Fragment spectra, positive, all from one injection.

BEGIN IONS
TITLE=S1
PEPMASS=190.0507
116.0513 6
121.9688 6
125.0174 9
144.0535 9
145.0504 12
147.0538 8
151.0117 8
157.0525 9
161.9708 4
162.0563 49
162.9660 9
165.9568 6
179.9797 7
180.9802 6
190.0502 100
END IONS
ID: The ion is C10H8NO3+. This scan alone may not settle the call. Retention time: 1.6 min.

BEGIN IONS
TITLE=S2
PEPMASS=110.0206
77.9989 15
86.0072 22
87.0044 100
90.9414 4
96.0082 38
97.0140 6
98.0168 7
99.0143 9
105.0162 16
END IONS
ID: Reads as magnesium adduct ion (MgC2H4N3O+). This scan alone may not settle the call. Retention time: 1.5 min.

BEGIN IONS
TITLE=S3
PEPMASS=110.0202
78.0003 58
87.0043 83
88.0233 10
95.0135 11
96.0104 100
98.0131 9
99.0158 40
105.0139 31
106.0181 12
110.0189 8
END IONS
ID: Reads as magnesium adduct ion (MgC2H7O2Na+). This scan alone may not settle the call. Retention time: 1.6 min.

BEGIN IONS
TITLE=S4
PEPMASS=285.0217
92.0504 10 C6H6N+
93.0567 2
94.8707 1
108.0435 13
109.0475 1
120.0555 1
130.0199 4
148.9968 1
156.0120 100 C6H6NO2S+
157.0165 4
158.0091 5
219.0472 1
285.0209 82 C10H10ClN4O2S+ (precursor)
END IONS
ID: Tentatively Sulfachloropyridazine, Nc1ccc(S(=O)(=O)Nc2ccc(Cl)nn2)cc1 (C10H9ClN4O2S, [M+H]+). Class: Benzene and substituted derivatives. Retention time: 2.0 min.
Structure candidates for C10H9ClN4O2S [M+H]+, most likely first: Sulfachloropyridazine, Nc1ccc(S(=O)(=O)Nc2ccc(Cl)nn2)cc1 (61%) | Sulfaclozine, Nc1ccc(S(=O)(=O)Nc2cncc(Cl)n2)cc1 (4%) | not listed (35%)

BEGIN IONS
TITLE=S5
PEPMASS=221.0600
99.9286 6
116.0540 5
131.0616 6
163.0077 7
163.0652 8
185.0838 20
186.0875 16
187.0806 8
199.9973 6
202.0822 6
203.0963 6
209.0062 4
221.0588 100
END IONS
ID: The ion is C10H10ClN4+. This scan alone may not settle the call. Retention time: 1.5 min.

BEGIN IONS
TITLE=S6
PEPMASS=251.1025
88.0405 9 C3H6NO2+
94.0654 30 C6H8N+
99.0038 4
116.0322 5
117.0531 9
130.0536 11
132.0465 21
146.0597 100 C9H8NO+
148.0601 7 C5H10NO4+
148.1519 4
150.0528 10
150.0927 7 C9H12NO+
158.0460 67 C6H8NO4+ (C6H7N lost)
159.0515 7
174.0557 71 C10H8NO2+ (C2H7NO2 lost)
175.0576 16
183.0251 7
189.0444 7
192.0644 29 C10H10NO3+ (C2H5NO lost)
205.0197 10
209.0952 14
229.0506 5
233.0547 7
233.0962 32
249.1135 11
251.1044 92 C12H15N2O4+ (precursor)
END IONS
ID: [M+H]+ of C12H14N2O4, probably 2-acetamido-4-(2-aminophenyl)-4-oxobutanoic acid, CC(=O)NC(CC(=O)c1ccccc1N)C(=O)O. Class: Organooxygen compounds. Retention time: 1.8 min.
Structure candidates for C12H14N2O4 [M+H]+, most likely first: 2-acetamido-4-(2-aminophenyl)-4-oxobutanoic acid, CC(=O)NC(CC(=O)c1ccccc1N)C(=O)O (83%) | not listed (17%)

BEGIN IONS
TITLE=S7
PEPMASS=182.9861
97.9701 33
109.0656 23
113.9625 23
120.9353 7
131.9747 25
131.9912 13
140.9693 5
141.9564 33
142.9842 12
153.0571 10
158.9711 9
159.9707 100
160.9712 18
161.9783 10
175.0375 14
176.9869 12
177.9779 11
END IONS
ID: Likely inorganic or metal-containing ion. Retention time: 1.9 min.

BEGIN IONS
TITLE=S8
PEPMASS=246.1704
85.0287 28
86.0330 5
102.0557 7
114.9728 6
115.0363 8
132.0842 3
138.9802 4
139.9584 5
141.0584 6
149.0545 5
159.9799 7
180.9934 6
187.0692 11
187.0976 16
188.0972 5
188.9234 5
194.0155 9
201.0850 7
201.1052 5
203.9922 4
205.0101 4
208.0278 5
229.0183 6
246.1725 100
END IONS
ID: The ion is C12H24NO4+. Retention time: 1.6 min.

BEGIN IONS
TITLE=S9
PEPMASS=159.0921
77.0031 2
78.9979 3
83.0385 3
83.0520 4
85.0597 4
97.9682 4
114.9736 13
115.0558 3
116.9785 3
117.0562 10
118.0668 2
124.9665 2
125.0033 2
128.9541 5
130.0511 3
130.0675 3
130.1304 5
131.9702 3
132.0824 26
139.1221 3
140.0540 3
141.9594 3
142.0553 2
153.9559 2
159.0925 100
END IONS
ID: Ion C10H11N2+, likely [M+H]+ of C10H10N2; structure open. Retention time: 1.5 min.

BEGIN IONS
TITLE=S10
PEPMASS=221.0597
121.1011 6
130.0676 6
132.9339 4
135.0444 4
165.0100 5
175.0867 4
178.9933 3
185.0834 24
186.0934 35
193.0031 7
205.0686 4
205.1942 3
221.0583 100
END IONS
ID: Ion formula probably C10H10ClN4+. This scan alone may not settle the call. Retention time: 1.5 min.

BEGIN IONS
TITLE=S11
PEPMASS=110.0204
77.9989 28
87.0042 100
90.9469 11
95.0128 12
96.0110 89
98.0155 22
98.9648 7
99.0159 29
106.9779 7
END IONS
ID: Reads as magnesium adduct ion (MgC2H7O2Na+). Retention time: 1.5 min.

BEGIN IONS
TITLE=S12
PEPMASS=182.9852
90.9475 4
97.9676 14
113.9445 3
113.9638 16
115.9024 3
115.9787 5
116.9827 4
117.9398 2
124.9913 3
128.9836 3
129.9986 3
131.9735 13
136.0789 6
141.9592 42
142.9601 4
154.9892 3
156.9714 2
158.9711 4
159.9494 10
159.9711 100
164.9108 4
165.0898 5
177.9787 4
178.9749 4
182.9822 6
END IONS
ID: Likely inorganic or metal-containing ion. Retention time: 1.6 min.

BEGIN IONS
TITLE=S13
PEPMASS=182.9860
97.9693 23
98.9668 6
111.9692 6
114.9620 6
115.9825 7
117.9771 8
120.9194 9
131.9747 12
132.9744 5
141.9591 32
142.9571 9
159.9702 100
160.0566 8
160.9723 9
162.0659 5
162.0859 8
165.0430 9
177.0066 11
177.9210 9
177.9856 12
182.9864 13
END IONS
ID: Likely inorganic or metal-containing ion. Retention time: 2.0 min.

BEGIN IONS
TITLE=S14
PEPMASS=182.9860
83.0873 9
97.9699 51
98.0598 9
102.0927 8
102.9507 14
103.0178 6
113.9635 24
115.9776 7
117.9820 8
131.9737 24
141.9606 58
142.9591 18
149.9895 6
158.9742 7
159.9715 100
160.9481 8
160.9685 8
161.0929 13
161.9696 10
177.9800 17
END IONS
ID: Likely inorganic or metal-containing ion. Retention time: 2.0 min.

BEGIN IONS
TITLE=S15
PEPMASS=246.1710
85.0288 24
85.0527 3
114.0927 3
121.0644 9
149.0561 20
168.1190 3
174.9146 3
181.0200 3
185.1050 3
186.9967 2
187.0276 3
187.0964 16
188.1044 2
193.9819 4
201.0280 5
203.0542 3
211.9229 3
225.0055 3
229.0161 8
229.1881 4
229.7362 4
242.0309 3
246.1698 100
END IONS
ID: Ion formula probably C12H24NO4+. Retention time: 1.6 min.

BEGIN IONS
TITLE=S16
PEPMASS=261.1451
84.0452 7 C4H6NO+
86.0967 11 C5H12N+
125.0601 6 C7H9O2+
130.0528 8
131.0540 4
132.1019 48 C6H14NO2+
133.1057 9
190.9504 3
198.1110 7
205.0452 7
207.1000 5
213.0380 3
213.1710 5
217.0088 3
218.0320 4
218.0699 2
225.9549 6
227.0582 3
233.0241 4
233.0526 4
239.9950 4
242.9898 2
243.1437 3
244.1154 9
245.1218 5
256.8875 3
257.0478 3
261.1436 100 C11H21N2O5+ (precursor)
END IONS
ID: [M+H]+ of C11H20N2O5; a weak lead is gamma-Glutamylleucine, CC(C)CC(NC(=O)CCC(N)C(=O)O)C(=O)O or something close to it. Class: Carboxylic acids and derivatives. Retention time: 1.5 min.
Structure candidates for C11H20N2O5 [M+H]+, most likely first: gamma-Glutamylleucine, CC(C)CC(NC(=O)CCC(N)C(=O)O)C(=O)O (32%) | gamma-Glu-Ile, CCC(C)C(NC(=O)CCC(N)C(=O)O)C(=O)O (25%) | 2-[[(4S)-4-amino-4-carboxybutanoyl]amino]hexanoic acid, CCCCC(NC(=O)CCC(N)C(=O)O)C(=O)O (10%) | not listed (33%)

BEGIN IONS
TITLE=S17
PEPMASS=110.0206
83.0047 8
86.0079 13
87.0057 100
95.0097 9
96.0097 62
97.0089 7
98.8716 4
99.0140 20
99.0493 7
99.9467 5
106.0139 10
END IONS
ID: Reads as magnesium adduct ion (MgC2H4N3O+). This scan alone may not settle the call. Retention time: 1.5 min.

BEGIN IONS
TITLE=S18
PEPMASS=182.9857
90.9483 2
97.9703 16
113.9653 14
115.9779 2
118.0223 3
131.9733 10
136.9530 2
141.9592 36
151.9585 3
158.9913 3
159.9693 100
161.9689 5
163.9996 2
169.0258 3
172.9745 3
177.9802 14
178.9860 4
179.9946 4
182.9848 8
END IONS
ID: Likely inorganic or metal-containing ion. Retention time: 1.6 min.

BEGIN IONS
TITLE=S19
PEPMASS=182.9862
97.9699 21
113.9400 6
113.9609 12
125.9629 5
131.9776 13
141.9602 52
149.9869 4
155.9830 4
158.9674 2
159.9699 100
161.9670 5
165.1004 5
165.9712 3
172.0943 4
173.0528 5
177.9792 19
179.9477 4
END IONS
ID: Likely inorganic or metal-containing ion. Retention time: 1.6 min.

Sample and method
Organism: Mus musculus
Acquired on: Bruker impact HD (Q-TOF)
Time: embryonic day 17.5
Material: serum
Dataset: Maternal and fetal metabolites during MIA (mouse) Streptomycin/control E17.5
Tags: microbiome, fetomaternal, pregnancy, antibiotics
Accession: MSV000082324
